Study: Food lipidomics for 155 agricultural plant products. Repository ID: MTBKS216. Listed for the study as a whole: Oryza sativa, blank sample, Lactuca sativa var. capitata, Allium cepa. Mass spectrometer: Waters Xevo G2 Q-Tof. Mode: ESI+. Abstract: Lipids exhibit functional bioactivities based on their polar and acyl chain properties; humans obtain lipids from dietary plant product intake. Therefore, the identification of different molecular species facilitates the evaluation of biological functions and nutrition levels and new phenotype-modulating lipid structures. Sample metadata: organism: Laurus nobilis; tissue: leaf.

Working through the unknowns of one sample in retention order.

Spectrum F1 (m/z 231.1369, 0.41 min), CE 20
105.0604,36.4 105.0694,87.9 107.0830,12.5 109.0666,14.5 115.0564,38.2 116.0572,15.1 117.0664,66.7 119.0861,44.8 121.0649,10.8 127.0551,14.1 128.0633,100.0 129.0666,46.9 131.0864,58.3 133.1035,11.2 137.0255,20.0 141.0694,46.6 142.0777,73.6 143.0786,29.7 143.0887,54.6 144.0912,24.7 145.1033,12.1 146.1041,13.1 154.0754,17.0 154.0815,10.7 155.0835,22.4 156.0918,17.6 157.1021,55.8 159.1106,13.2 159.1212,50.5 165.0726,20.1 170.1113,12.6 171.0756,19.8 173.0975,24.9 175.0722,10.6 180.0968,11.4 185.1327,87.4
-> The ion is C15H19O2+.

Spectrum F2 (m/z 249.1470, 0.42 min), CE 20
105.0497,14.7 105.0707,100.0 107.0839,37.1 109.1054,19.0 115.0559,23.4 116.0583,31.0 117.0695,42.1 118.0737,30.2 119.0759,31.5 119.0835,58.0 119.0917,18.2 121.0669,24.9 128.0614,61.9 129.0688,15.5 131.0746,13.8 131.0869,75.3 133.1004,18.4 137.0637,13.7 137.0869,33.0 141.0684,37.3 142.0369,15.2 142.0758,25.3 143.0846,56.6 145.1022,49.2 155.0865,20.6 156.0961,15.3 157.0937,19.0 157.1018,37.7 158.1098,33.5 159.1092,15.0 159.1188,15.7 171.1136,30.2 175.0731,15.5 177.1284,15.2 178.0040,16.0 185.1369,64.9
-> The ion is C15H21O3+. Some main peaks are unassigned, so the spectrum may be mixed.

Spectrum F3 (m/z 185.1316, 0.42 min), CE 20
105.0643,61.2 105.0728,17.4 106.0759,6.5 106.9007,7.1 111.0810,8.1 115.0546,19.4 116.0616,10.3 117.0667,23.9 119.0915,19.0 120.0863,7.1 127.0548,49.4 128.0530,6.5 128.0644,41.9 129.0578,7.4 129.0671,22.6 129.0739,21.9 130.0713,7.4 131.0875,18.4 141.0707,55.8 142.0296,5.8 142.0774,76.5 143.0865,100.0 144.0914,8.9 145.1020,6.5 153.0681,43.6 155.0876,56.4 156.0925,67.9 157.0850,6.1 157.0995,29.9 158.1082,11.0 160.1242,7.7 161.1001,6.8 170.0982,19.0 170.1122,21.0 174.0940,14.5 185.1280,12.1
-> The ion is C14H17+. May be an in-source fragment.

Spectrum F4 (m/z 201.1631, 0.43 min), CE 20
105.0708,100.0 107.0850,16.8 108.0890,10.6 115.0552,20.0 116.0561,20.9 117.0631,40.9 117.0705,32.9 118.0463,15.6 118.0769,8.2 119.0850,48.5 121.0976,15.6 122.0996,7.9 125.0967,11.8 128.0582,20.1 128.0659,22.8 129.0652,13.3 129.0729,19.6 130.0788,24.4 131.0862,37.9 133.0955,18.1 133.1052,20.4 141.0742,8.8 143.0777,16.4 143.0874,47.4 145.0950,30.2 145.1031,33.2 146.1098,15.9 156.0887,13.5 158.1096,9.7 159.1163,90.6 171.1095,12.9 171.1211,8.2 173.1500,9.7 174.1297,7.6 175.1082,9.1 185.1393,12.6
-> The ion is C15H21+.

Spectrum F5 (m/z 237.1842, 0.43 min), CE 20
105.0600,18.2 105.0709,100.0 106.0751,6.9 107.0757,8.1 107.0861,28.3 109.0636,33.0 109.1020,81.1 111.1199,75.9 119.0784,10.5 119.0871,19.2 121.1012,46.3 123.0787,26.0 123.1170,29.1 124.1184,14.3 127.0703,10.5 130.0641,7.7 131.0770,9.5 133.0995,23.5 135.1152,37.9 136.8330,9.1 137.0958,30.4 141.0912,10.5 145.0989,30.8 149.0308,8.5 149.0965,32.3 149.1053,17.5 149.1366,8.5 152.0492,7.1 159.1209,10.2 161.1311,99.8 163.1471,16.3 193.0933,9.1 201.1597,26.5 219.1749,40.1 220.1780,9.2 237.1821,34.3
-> The ion is C15H25O2+. This scan alone may not settle the call.

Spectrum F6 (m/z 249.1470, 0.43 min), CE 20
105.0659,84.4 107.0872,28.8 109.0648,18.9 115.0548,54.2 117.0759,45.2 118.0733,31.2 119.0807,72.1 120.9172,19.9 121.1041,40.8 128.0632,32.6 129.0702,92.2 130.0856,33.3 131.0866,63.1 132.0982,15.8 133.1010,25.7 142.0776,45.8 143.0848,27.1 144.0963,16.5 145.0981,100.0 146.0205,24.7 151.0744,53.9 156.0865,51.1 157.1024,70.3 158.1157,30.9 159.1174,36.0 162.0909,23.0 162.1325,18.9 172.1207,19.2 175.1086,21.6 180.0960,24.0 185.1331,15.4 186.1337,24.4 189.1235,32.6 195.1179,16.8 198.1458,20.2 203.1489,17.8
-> The ion is C15H21O3+. Some main peaks are unassigned, so the spectrum may be mixed.

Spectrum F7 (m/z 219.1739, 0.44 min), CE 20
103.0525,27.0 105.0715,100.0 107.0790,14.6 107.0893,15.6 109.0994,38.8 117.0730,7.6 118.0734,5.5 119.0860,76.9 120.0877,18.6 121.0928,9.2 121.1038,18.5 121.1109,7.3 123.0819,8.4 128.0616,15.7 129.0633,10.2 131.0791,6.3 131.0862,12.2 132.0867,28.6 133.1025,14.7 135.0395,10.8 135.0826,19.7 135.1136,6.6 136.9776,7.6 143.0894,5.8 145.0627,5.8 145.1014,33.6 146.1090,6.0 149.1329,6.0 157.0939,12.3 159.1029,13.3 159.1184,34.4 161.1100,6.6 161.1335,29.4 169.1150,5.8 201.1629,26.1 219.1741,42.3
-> The ion is C15H23O+. Some main peaks are unassigned, so the spectrum may be mixed.

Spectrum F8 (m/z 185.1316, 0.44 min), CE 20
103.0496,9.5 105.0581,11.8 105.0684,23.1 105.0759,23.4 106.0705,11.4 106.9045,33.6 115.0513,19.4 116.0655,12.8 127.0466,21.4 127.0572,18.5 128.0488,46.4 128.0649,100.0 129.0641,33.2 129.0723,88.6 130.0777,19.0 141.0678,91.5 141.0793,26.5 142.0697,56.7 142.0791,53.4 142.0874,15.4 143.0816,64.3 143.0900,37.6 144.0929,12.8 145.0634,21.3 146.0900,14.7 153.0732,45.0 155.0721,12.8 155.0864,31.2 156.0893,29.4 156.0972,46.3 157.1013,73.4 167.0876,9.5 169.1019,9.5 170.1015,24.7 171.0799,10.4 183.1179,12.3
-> Best ion formula, uncertain: C14H17+. Some main peaks are unassigned, so the spectrum may be mixed.

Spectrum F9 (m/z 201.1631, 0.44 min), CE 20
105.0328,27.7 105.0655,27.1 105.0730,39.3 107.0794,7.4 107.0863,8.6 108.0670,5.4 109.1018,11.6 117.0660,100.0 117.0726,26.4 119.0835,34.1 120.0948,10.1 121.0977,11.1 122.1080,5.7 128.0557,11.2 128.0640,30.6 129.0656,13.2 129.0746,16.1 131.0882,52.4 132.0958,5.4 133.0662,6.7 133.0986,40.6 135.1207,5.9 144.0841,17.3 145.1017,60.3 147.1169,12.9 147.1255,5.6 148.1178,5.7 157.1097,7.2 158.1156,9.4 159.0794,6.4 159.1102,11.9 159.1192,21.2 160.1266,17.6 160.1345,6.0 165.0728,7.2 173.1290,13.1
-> The ion is C15H21+. Some main peaks are unassigned, so the spectrum may be mixed.

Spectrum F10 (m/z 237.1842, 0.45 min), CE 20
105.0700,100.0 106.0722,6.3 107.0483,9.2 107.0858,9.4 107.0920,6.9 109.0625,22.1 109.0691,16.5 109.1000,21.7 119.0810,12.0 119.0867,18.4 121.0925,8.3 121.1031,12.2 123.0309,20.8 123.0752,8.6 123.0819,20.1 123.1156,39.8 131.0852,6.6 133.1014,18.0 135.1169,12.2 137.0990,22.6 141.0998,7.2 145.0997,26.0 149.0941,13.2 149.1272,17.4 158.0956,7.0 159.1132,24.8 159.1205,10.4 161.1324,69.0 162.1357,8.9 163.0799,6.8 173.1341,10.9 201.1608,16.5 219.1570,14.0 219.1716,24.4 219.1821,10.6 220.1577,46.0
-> The ion is C15H25O2+.

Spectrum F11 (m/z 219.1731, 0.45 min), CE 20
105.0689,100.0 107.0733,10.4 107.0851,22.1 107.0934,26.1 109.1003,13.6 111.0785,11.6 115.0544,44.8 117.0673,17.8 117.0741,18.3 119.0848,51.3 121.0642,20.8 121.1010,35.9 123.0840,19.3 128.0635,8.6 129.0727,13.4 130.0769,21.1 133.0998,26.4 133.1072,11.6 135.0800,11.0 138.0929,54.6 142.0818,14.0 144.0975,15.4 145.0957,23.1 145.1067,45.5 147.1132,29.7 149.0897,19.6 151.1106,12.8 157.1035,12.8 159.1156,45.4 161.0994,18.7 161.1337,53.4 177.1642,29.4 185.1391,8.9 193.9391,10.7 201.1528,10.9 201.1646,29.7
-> The ion is C15H23O+.

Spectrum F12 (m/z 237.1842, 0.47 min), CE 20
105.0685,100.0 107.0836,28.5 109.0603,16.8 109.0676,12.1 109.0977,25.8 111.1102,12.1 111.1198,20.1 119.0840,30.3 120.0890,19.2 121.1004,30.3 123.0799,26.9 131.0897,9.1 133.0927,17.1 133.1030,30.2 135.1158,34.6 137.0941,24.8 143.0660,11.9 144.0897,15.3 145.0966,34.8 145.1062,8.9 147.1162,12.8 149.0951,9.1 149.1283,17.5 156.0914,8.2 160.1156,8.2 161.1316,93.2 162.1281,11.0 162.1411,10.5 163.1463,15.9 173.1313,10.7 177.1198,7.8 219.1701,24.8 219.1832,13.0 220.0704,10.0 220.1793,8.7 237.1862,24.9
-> The ion is C15H25O2+.

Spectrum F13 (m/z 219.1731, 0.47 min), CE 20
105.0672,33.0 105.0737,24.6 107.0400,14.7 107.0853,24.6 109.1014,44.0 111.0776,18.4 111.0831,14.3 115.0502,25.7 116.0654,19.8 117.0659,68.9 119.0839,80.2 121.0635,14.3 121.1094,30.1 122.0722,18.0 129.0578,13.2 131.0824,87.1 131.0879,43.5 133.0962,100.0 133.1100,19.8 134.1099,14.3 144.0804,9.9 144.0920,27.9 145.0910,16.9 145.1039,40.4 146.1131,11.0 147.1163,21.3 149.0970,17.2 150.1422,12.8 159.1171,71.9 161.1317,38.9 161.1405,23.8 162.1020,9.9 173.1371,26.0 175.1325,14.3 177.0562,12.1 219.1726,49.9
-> The ion is C15H23O+. Some main peaks are unassigned, so the spectrum may be mixed.

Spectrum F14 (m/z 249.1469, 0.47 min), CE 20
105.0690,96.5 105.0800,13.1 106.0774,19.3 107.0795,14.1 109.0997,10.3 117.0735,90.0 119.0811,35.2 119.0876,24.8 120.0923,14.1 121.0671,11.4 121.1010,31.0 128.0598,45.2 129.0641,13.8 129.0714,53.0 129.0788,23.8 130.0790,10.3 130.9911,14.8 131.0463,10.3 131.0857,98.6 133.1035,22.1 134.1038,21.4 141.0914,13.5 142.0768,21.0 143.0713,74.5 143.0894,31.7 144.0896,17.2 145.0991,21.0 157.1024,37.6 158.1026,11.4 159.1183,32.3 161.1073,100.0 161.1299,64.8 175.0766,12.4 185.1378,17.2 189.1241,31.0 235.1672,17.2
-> Ion C15H21O3+, likely [M+H]+ of C15H20O3; structure open. Some main peaks are unassigned, so the spectrum may be mixed.

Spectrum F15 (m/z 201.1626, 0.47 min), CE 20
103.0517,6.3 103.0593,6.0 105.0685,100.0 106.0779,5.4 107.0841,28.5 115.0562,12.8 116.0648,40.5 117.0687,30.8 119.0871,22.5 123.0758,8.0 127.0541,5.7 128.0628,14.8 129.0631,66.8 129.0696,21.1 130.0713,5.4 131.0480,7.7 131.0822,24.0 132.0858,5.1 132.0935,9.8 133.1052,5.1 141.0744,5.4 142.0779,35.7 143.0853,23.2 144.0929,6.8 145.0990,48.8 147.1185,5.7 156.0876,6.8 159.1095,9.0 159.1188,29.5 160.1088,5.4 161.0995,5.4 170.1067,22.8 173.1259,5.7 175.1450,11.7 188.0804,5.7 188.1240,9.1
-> Best ion formula, uncertain: C15H21+.

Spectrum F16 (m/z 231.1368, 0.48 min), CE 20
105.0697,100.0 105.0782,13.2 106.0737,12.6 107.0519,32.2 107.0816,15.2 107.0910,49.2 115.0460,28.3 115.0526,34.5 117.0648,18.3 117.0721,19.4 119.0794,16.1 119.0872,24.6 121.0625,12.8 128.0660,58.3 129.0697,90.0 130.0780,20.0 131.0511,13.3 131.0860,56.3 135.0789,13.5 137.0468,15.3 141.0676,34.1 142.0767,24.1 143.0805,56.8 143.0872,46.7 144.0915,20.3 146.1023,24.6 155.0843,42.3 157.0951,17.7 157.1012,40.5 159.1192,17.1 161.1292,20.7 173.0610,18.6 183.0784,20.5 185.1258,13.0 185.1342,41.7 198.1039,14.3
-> The ion is C15H19O2+. Some main peaks are unassigned, so the spectrum may be mixed.
